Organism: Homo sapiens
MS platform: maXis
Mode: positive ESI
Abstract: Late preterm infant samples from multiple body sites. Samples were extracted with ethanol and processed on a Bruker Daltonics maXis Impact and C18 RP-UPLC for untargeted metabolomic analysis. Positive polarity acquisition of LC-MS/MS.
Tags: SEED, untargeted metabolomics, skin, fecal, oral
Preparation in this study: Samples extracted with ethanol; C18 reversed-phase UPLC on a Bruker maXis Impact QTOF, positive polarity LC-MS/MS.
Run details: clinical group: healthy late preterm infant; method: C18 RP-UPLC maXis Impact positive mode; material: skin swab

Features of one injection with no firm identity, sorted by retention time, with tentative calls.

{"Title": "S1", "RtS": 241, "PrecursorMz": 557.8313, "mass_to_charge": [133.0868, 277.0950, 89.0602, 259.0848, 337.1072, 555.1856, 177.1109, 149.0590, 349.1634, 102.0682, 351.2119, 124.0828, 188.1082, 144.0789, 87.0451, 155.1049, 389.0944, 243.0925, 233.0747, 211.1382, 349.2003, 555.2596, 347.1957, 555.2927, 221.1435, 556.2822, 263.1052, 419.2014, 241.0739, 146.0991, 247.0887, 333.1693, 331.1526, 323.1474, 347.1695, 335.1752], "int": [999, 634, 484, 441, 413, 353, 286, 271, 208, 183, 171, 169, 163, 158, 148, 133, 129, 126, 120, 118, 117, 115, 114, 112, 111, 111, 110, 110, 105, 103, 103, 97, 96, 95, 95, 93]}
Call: Small ions: 89.0602 C4H9O2+, 87.0451 C4H7O2+.

{"Title": "S2", "RtS": 248, "PrecursorMz": 209.1176, "mass_to_charge": [105.0352, 149.0602, 95.0499, 149.0948, 93.0694, 95.0868, 105.0730, 106.0389, 77.0414, 145.1034, 79.0551, 121.1033, 135.1166, 107.0499, 130.0788, 137.0591, 151.0771, 107.0867, 133.1014], "int": [999, 646, 204, 118, 91, 71, 70, 69, 57, 57, 52, 52, 49, 46, 45, 43, 40, 38, 38], "annotation": ["C7H5O+", "C9H9O2+ loss of C3H8O", "C6H7O+", "", "C7H9+", "C7H11+", "", "", "", "C11H13+ loss of CH2O2 + H2O", "C6H7+", "C9H13+ loss of C3H4O3", "C10H15+ loss of C2H2O3", "C7H7O+", "", "C8H9O2+ loss of C4H8O", "", "", ""]}
Call: Ion C12H17O3+, likely [M+H]+ of C12H16O3; structure open. Class: Benzene and substituted derivatives. A better scan would help confirm this.
Possible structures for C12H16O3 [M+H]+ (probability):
- 2-propoxyethyl benzoate, CCCOCCOC(=O)c1ccccc1: 30%
- 2-propan-2-yloxyethyl benzoate, CC(C)OCCOC(=O)c1ccccc1: 8%
- something else: 62%

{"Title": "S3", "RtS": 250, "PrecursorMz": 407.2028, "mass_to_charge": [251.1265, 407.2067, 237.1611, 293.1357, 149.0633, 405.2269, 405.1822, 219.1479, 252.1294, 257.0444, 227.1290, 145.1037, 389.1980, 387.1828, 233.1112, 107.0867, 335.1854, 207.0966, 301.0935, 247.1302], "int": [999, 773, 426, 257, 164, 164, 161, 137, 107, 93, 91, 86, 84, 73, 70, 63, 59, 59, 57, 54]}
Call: Ion formula probably C22H31O7+. A better scan would help confirm this.

{"Title": "S4", "RtS": 257, "PrecursorMz": 360.1809, "mass_to_charge": [163.0763, 105.0349, 164.0789, 125.0971, 149.0609, 155.1047, 177.1296, 135.0794, 163.1139, 179.0739, 133.0669, 123.0859, 197.1194, 151.0738, 121.0670, 127.1118, 210.1267, 215.0243], "int": [999, 452, 97, 66, 64, 63, 62, 51, 50, 47, 45, 44, 43, 43, 41, 41, 41, 39], "annotation": ["C10H11O2+", "C7H5O+", "", "C8H13O+", "C9H9O2+", "", "C12H17O+", "", "C11H15O+", "", "C9H9O+", "", "C11H17O3+", "", "C8H9O+", "C8H15O+", "", ""]}
Call: [M+NH4]+ of C20H22O5; best candidate, uncertain: Di(propylene glycol) dibenzoate, CC(COCC(C)OC(=O)c1ccccc1)OC(=O)c1ccccc1. Class: Benzene and substituted derivatives.
Possible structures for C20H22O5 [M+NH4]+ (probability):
- Di(propylene glycol) dibenzoate, CC(COCC(C)OC(=O)c1ccccc1)OC(=O)c1ccccc1: 60%
- 2-(2-benzoyloxypropoxy)propyl benzoate, CC(COC(=O)c1ccccc1)OCC(C)OC(=O)c1ccccc1: 14%
- 2-(1-benzoyloxypropan-2-yloxy)propyl benzoate, CC(COC(=O)c1ccccc1)OC(C)COC(=O)c1ccccc1: 6%
- 3-(3-benzoyloxypropoxy)propyl benzoate, O=C(OCCCOCCCOC(=O)c1ccccc1)c1ccccc1: 4%
- something else: 16%

{"Title": "S5", "RtS": 260, "PrecursorMz": 330.2290, "mass_to_charge": [149.0604, 209.1179, 105.0352, 125.0609, 191.1085, 127.1125, 150.0639, 181.1232, 163.1122, 210.1225, 295.1927, 121.1013, 179.1077, 149.0945, 155.1080, 135.1183, 277.1768, 107.0846], "int": [999, 302, 230, 138, 67, 59, 51, 49, 47, 39, 32, 31, 30, 30, 27, 25, 22, 20], "annotation": ["C9H9O2+", "", "C7H5O+", "C7H9O2+", "", "C8H15O+", "", "C11H17O2+", "C11H15O+", "", "", "", "", "", "", "", "", ""]}
Call: Ion C17H32NO5+, likely [M+NH4]+ of C17H28O5; structure open. A better scan would help confirm this.

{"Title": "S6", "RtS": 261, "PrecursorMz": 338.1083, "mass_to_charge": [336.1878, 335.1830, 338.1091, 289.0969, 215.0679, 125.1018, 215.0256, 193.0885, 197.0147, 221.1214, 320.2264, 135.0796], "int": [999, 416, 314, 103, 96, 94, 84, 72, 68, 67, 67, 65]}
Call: Ion formula probably C18H18NaO5+. What was isolated is the M+1 isotope of that ion.

{"Title": "S7", "RtS": 265, "PrecursorMz": 311.2230, "mass_to_charge": [149.0610, 105.0341, 163.1136, 119.0870, 135.1187, 125.0960, 123.0817, 95.0498, 215.0257, 105.0706, 131.0881, 137.0981, 125.0611, 165.0922, 107.0860, 95.0878, 93.0705, 121.1030, 189.1289, 191.1072, 181.1223, 147.0838, 165.1305, 209.1211, 309.1723, 127.1119, 229.0309, 157.1016, 145.1024, 159.1192], "int": [999, 290, 106, 100, 80, 79, 78, 74, 73, 68, 61, 57, 56, 54, 52, 51, 50, 49, 49, 49, 49, 45, 45, 41, 41, 40, 40, 37, 37, 36], "annotation": ["C9H9O2+", "C7H5O+", "C11H15O+", "C9H11+", "C10H15+", "C8H13O+", "C8H11O+", "C6H7O+", "", "C8H9+", "C10H11+", "C9H13O+", "C7H9O2+", "C10H13O2+", "C8H11+", "C7H11+", "C7H9+", "C9H13+", "", "", "C11H17O2+", "", "", "C12H17O3+", "", "C8H15O+", "", "", "", ""]}
Call: Ion formula probably C18H31O4+.

{"Title": "S8", "RtS": 267, "PrecursorMz": 391.2327, "mass_to_charge": [245.1409, 373.2232, 189.1134, 125.0960, 389.1942, 111.0817, 231.1223, 227.1306, 217.1443, 157.0883, 213.1123, 175.1002, 171.1033, 203.1267, 97.1025, 355.2054, 143.1096, 374.2325, 83.0866, 149.0597, 129.0954, 149.0973, 197.0160, 247.0807, 97.0660, 145.1000, 277.1455, 246.1442, 107.0864], "int": [999, 838, 796, 778, 737, 573, 573, 560, 490, 450, 445, 432, 385, 259, 246, 236, 210, 210, 208, 197, 192, 167, 162, 156, 149, 149, 149, 145, 143], "annotation": ["C12H21O5+", "C19H33O7+ loss of H2O", "C9H17O4+", "C8H13O+", "", "C7H11O+", "C11H19O5+", "C12H19O4+", "C11H21O4+", "C8H13O3+", "C11H17O4+", "", "C9H15O3+", "C10H19O4+", "C7H13+", "", "", "", "C6H11+", "C9H9O2+", "", "C10H13O+", "", "C10H15O7+", "C6H9O+", "", "C16H21O4+", "", "C8H11+"]}
Call: Ion formula probably C19H35O8+.

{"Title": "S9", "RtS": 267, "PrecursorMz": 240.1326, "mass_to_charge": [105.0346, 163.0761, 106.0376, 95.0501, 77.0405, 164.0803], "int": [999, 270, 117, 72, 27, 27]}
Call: Ranked ion formulas (unconfirmed): C11H18N3O3+ 0.23.

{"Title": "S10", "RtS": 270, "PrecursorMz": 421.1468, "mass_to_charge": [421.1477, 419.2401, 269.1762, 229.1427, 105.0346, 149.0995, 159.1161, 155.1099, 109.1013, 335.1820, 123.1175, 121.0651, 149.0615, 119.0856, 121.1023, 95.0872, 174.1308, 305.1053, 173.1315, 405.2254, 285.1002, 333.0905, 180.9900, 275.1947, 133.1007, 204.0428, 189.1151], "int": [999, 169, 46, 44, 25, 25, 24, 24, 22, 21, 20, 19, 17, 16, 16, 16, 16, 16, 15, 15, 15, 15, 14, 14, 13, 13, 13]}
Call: Ion formula probably C19H26NaO9+. A better scan would help confirm this.

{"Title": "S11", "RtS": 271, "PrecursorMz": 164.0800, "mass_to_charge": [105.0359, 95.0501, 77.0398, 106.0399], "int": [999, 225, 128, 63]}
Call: Composition C10H11O2+; not identified further. What was isolated is the M+1 isotope of that ion.

{"Title": "S12", "RtS": 275, "PrecursorMz": 575.2231, "mass_to_charge": [337.1051, 261.1106, 338.1078, 262.1136, 339.1114], "int": [999, 509, 189, 76, 27], "annotation": ["C18H18NaO5+", "C13H18NaO4+", "", "", ""]}
Call: Ion formula probably C31H36NaO9+.

{"Title": "S13", "RtS": 278, "PrecursorMz": 436.2554, "mass_to_charge": [227.1296, 213.1116, 125.0968, 231.1243, 245.1393, 401.2163, 189.1136, 319.1537, 175.0992, 383.2097, 157.0872, 433.2176, 97.1024, 433.2568, 417.2597, 105.0340, 111.0820, 139.0750, 171.1018, 83.0865, 153.0958, 107.0868, 377.1889, 335.1839, 434.2198, 402.2218, 261.1122, 246.1429, 228.1337, 295.0902, 377.2293, 320.1607, 214.1166, 229.1311, 434.2611, 333.1711], "int": [999, 791, 518, 499, 485, 446, 390, 376, 367, 293, 237, 224, 221, 207, 191, 165, 160, 153, 150, 142, 130, 122, 120, 119, 118, 114, 106, 92, 90, 88, 86, 83, 83, 80, 80, 73], "annotation": ["C12H19O4+", "C11H17O4+", "C8H13O+", "C11H19O5+", "C12H21O5+", "C20H33O8+ loss of H2O + NH3", "C9H17O4+", "C18H23O5+", "C8H15O4+", "C20H31O7+ loss of 2 H2O + NH3", "C8H13O3+", "", "C7H13+", "", "", "C7H5O+", "C7H11O+", "C8H11O2+", "C9H15O3+", "C6H11+", "", "C8H11+", "", "C19H27O5+", "", "", "", "", "", "", "", "", "", "", "", "C19H25O5+"]}
Call: Ion formula probably C20H38NO9+.

{"Title": "S14", "RtS": 281, "PrecursorMz": 405.2486, "mass_to_charge": [125.0967, 245.1385, 189.1134, 227.1294, 217.1441, 387.2377, 171.1024, 97.1015, 107.0865, 369.2289, 153.0929, 143.1078, 218.1477, 388.2421, 228.1321, 83.0859, 246.1427, 135.0811, 190.1149, 199.1331, 126.1002, 370.2357, 277.1773, 403.2100, 98.1061, 295.1888, 133.1051, 91.0552, 151.0772, 81.0704, 193.1230, 149.0614, 109.1017, 147.1176, 267.1621, 101.0977], "int": [999, 761, 742, 655, 606, 591, 436, 414, 220, 193, 168, 143, 112, 105, 104, 102, 95, 91, 71, 60, 53, 53, 52, 50, 50, 44, 37, 37, 32, 31, 30, 29, 27, 27, 25, 24], "annotation": ["C8H13O+", "C12H21O5+", "C9H17O4+", "C12H19O4+", "C11H21O4+", "C20H35O7+ loss of H2O", "C9H15O3+", "C7H13+", "C8H11+", "C20H33O6+ loss of 2 H2O", "C9H13O2+", "C8H15O2+", "", "", "", "C6H11+", "", "C9H11O+", "", "C11H19O3+", "", "", "", "", "", "", "", "", "", "", "", "", "", "", "", ""]}
Call: Ion formula probably C20H37O8+.

{"Title": "S15", "RtS": 282, "PrecursorMz": 213.1497, "mass_to_charge": [105.0351, 149.0595, 95.0519, 105.0061, 107.0869, 91.0540, 93.0705, 106.0417, 150.0616, 81.0731, 77.0380, 133.1021, 135.1182, 105.0719], "int": [999, 552, 113, 79, 76, 76, 72, 71, 68, 61, 59, 54, 50, 50], "annotation": ["C7H5O+", "", "", "", "C8H11+", "C7H7+", "C7H9+", "", "", "", "C6H5+", "C10H13+ loss of C2H8O3", "C10H15+ loss of C2H6O3", "C8H9+"]}
Call: Composition C12H21O3+; not identified further. A better scan would help confirm this.

{"Title": "S16", "RtS": 286, "PrecursorMz": 331.1154, "mass_to_charge": [149.0606, 105.0349, 331.1159, 150.0641, 95.0872, 133.1029, 105.0720, 151.0698], "int": [999, 229, 168, 103, 31, 21, 21, 20], "annotation": ["C9H9O2+", "C7H5O+", "C16H20NaO6+ (precursor)", "", "", "", "", ""]}
Call: Ion C16H20NaO6+, likely [M+Na]+ of C16H20O6; structure open.
Possible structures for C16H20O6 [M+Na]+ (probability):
- 2-[2-(2-prop-2-enoyloxyethoxy)ethoxy]ethyl benzoate, C=CC(=O)OCCOCCOCCOC(=O)c1ccccc1: 9%
- CCOC(=O)CC1(C2(c3ccccc3)OCCO2)OCCO1: 8%
- something else: 83%
